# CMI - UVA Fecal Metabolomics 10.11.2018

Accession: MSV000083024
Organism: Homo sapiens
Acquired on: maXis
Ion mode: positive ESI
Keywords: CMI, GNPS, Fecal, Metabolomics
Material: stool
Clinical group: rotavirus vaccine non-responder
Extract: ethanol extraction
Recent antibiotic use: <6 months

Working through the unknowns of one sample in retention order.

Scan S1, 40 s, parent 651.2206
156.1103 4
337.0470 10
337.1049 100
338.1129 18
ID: Tentative composition C36H36NaO10+.

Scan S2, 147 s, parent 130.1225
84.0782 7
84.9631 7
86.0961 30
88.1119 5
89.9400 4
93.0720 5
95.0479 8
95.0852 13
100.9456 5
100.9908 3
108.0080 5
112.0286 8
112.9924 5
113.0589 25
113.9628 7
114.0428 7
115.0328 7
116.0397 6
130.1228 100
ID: Ion C7H16NO+, likely [M+H]+ of C7H15NO; structure open.

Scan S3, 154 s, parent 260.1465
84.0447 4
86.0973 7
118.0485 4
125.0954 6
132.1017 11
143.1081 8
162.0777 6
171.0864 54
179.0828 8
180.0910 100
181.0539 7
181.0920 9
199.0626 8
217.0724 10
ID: By mass alone: 171.0864 C6H11N4O2+, 86.0973 C5H12N+.

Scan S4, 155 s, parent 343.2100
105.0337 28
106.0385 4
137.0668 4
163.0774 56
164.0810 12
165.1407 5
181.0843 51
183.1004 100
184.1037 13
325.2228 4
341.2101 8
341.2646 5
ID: The ion is C16H32NaO6+. This scan alone may not settle the call.
Peaks:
- 181.0843 C8H14NaO3+
- 105.0337 C7H5O+

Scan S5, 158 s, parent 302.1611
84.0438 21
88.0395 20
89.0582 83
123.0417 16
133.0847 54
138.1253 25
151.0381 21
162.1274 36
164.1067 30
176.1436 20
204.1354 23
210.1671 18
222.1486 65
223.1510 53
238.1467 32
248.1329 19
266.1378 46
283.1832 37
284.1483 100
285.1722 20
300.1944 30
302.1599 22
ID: Tentative composition C14H24NO6+.

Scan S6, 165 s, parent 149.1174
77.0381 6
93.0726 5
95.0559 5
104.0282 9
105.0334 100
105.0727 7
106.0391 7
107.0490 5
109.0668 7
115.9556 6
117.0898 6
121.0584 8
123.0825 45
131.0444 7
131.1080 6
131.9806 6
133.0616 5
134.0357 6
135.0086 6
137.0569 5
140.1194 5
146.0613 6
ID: Tentative composition C7H17O3+.

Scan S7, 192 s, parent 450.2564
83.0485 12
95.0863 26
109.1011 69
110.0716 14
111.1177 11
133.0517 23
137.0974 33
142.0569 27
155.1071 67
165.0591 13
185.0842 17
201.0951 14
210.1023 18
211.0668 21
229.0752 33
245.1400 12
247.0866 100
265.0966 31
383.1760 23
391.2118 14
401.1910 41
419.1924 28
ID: By mass alone: 111.1177 C8H15+, 109.1011 C8H13+, 95.0863 C7H11+.

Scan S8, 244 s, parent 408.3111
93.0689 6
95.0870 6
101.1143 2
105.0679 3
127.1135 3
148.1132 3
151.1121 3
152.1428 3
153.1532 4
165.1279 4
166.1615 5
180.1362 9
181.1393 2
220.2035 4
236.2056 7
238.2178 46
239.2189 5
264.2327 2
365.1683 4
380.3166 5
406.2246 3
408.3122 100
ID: Tentative composition C24H42NO4+.
Peaks:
- 408.3122 C24H42NO4+ precursor
- 380.3166 C23H42NO3+ (loss of CO)
- 264.2327 C17H30NO+
- 238.2178 C15H28NO+
- 165.1279 C11H17O+
- 152.1428 C10H18N+
- 151.1121 C10H15O+
- 148.1132 C10H14N+
- 93.0689 C7H9+
